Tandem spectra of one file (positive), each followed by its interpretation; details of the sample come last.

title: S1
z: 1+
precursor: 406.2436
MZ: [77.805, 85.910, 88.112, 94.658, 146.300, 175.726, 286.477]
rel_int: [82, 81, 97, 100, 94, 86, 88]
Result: Best ion formula, uncertain: C19H36NO8+. A better scan would help confirm this. Much of the strong signal is not assigned to this ion. It comes off at 566 s. CE 30.

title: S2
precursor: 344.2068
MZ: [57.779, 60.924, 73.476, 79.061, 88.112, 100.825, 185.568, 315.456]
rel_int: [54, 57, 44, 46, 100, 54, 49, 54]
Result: Best ion formula, uncertain: C17H30NO6+. Another ion of the same compound would help confirm this. Much of the strong signal is not assigned to this ion. The spectrum may be mixed. It comes off at 566 s. CE 30.

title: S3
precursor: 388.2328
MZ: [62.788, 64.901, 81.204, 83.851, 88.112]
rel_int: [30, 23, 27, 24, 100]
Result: Best ion formula, uncertain: C19H34NO7+. Another ion of the same compound would help confirm this. Much of the strong signal is not assigned to this ion. The spectrum may be mixed. It comes off at 566 s. CE 30.

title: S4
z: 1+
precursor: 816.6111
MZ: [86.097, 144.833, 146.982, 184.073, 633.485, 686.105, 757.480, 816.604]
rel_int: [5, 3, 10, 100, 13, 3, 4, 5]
ann: ["C5H12N+", null, null, "C5H15NO4P+", "C35H70O7P+ (loss of C10H17NO2)", null, null, "C45H87NO9P+ precursor"]
Result: Best ion formula, uncertain: C45H87NO9P+. Class: Glycerophospholipids. A better scan would help confirm this. The spectrum may be mixed. It comes off at 566 s. CE 30.

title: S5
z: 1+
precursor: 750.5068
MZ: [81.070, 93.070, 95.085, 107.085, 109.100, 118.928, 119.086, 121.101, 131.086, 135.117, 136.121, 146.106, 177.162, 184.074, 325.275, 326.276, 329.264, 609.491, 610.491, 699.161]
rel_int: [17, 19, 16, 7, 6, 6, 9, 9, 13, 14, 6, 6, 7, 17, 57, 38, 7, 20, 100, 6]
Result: The ion is C42H73NO8P+. It comes off at 567 s. CE 30.

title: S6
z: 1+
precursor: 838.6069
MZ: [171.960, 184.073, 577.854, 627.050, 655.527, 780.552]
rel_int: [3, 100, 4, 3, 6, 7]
ann: [null, "C5H15NO4P+", null, null, null, "C44H79NO8P+ (loss of C2H6N2)"]
Result: Best ion formula, uncertain: C46H85N3O8P+. Another ion of the same compound would help confirm this. It comes off at 567 s. CE 30.

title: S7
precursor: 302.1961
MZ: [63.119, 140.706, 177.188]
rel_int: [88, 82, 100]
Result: Best ion formula, uncertain: C15H28NO5+. A better scan would help confirm this. Much of the strong signal is not assigned to this ion. It comes off at 567 s. CE 30.

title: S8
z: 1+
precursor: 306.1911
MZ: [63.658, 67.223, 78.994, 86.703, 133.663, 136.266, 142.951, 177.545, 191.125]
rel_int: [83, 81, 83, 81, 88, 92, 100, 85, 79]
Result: Best ion formula, uncertain: C14H28NO6+. A better scan would help confirm this. Much of the strong signal is not assigned to this ion. It comes off at 567 s. CE 30.

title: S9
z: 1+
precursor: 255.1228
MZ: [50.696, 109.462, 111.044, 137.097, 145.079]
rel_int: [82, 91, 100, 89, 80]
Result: The ion is C13H19O5+. Another ion of the same compound would help confirm this. Much of the strong signal is not assigned to this ion. The spectrum may be mixed. It comes off at 568 s. CE 30.

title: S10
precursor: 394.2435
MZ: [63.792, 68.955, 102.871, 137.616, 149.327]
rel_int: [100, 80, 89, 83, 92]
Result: Best ion formula, uncertain: C18H36NO8+. Another ion of the same compound would help confirm this. Much of the strong signal is not assigned to this ion. It comes off at 568 s. CE 30.

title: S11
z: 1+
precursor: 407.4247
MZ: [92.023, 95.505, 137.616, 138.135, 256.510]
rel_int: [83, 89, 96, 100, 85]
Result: The ion is C28H55O+. A better scan would help confirm this. Much of the strong signal is not assigned to this ion. It comes off at 568 s. CE 30.

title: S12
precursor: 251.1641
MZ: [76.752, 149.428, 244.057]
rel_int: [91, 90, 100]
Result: Best ion formula, uncertain: C15H23O3+. Another ion of the same compound would help confirm this. Much of the strong signal is not assigned to this ion. It comes off at 568 s. CE 30.

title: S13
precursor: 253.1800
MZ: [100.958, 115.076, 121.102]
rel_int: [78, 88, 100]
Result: Best ion formula, uncertain: C15H25O3+. A better scan would help confirm this. The spectrum may be mixed. It comes off at 568 s. CE 30.

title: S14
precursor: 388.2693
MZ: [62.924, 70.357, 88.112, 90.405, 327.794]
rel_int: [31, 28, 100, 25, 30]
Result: Best ion formula, uncertain: C20H38NO6+. Another ion of the same compound would help confirm this. Much of the strong signal is not assigned to this ion. It comes off at 569 s. CE 30.

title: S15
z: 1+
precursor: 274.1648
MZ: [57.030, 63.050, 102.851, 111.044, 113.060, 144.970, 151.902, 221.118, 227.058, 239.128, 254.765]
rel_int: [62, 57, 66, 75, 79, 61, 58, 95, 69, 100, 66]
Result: The ion is C13H24NO5+. A better scan would help confirm this. It comes off at 569 s. CE 30.

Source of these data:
Organism: Caenorhabditis elegans
Acquired on: Thermo Orbitrap ID-X Tribrid
Study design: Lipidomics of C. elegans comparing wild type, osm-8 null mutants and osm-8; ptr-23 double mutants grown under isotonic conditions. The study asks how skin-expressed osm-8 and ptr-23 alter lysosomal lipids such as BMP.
Run details: time: day 1 adult; genotype: osm-8(dr170) mutant; method: positive mode lipidomics, C18; material: whole worms (day 1 adults); medium: NGM plates with OP50, 51 mM NaCl
Study: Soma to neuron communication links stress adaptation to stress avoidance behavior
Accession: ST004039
